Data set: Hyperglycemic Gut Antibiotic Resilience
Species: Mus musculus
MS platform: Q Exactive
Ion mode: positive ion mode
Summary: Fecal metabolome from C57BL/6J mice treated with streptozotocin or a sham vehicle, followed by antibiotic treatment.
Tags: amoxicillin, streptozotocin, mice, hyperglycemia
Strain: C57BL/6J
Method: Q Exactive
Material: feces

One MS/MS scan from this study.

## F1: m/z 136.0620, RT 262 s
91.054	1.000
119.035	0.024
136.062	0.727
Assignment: The ion is C5H6N5+. Much of the strong signal is not assigned to this ion.
